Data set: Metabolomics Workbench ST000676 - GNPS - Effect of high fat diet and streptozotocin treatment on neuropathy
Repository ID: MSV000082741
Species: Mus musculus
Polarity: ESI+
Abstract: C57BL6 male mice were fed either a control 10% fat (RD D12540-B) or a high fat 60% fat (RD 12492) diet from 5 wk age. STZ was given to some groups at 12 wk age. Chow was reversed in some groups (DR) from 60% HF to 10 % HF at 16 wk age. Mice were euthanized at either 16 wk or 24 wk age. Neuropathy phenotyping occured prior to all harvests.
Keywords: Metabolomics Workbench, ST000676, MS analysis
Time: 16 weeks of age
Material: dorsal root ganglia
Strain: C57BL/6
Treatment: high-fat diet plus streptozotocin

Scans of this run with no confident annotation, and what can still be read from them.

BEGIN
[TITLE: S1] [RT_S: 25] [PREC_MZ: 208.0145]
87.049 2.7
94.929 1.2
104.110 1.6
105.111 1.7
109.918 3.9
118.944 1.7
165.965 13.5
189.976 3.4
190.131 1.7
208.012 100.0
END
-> Likely inorganic or metal-containing ion.

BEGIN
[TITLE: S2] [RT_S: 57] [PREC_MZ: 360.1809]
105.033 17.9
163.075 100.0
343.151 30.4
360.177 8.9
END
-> Tentatively Di(propylene glycol) dibenzoate, CC(COCC(C)OC(=O)c1ccccc1)OC(=O)c1ccccc1 or a related isomer (C20H22O5, [M+NH4]+).
Chance of each structure for C20H22O5 [M+NH4]+: 0.40 Di(propylene glycol) dibenzoate, CC(COCC(C)OC(=O)c1ccccc1)OC(=O)c1ccccc1 | 0.08 3-(3-benzoyloxypropoxy)propyl benzoate, O=C(OCCCOCCCOC(=O)c1ccccc1)c1ccccc1 | 0.04 2-(2-benzoyloxypropoxy)propyl benzoate, CC(COC(=O)c1ccccc1)OCC(C)OC(=O)c1ccccc1 | 0.03 2-(1-benzoyloxypropan-2-yloxy)propyl benzoate, CC(COC(=O)c1ccccc1)OC(C)COC(=O)c1ccccc1 | 0.45 none of these
Peak formulas, by exact mass: 360.177 = C20H26NO5+ precursor | 163.075 = C10H11O2+ | 105.033 = C7H5O+

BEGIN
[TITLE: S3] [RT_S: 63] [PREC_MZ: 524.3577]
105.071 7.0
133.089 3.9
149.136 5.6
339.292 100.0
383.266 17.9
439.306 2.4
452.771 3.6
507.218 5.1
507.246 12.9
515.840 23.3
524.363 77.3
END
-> Formula candidates: C29H50NO7+ 0.18. By mass alone: 105.071 C8H9+.

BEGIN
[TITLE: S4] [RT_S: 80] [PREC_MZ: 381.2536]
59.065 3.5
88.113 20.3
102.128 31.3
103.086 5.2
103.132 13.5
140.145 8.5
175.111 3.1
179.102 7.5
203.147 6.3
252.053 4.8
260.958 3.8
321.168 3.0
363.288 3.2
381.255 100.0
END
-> By mass alone: 103.086 C4H11N2O+, 102.128 C6H16N+.

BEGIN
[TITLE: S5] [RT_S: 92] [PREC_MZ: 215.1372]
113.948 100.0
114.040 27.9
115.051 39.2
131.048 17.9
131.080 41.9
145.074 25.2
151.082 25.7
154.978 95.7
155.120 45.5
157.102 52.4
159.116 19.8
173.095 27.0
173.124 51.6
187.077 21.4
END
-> No annotation.

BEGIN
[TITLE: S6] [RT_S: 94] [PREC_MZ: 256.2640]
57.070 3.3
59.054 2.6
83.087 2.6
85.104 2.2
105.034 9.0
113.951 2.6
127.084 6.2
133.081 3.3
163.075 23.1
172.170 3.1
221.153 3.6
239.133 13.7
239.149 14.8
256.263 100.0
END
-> By mass alone: 172.170 C10H22NO+, 57.070 C4H9+.

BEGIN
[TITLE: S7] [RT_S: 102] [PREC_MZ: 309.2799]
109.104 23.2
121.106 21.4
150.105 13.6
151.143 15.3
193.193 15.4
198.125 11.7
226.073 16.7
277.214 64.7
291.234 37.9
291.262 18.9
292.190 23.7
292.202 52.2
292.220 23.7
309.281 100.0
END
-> Not annotated.

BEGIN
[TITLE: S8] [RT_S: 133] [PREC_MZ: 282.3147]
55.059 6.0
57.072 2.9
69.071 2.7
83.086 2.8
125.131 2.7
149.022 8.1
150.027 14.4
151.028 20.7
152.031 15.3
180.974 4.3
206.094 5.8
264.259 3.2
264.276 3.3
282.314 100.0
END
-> By mass alone: 83.086 C6H11+.

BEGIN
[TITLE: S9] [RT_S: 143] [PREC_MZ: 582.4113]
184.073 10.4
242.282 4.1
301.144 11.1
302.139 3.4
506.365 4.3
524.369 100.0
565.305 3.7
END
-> Formula candidates: C29H61NO8P+ 0.48.

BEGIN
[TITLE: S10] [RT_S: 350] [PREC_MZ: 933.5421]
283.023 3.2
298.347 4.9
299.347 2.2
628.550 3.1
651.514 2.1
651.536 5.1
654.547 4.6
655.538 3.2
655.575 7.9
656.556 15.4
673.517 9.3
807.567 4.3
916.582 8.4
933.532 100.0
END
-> Probably PI 40:6, C49H83O13P, as [M+Na]+.

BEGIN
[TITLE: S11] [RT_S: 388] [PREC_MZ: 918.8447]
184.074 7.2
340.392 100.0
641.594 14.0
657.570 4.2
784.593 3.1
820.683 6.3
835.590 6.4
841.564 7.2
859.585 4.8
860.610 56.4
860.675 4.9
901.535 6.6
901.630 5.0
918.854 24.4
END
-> Tentative composition C58H112NO6+.

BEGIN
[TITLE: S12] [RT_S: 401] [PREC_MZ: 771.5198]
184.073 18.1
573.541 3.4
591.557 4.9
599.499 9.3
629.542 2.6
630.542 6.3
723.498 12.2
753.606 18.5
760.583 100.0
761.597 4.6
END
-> Tentative composition C41H76N2O9P+. Some main peaks are unassigned, so the spectrum may be mixed.

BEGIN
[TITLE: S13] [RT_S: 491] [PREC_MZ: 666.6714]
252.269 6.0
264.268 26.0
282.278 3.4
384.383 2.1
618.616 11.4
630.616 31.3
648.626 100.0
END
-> Likely inorganic or metal-containing ion.

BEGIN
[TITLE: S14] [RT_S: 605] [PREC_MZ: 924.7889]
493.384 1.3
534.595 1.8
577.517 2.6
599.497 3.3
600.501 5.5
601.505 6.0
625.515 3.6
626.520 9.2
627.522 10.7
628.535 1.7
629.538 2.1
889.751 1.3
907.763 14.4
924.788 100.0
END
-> Ion formula C59H104NO6+; adduct and structure open. Likely class: Glycerolipids. The selected precursor is its M+2 isotope peak.

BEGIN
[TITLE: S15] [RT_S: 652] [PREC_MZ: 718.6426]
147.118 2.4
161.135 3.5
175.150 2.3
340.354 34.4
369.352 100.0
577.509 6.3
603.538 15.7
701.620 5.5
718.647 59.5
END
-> Tentatively the lipid CE 22:4 (C49H80O2, [M+NH4]+). This scan alone may not settle the call.
Peak formulas, by exact mass: 718.647 = C49H84NO2+ precursor | 701.620 = C49H81O2+ (loss of NH3) | 603.538 = C42H69NO+• | 369.352 = C27H45+
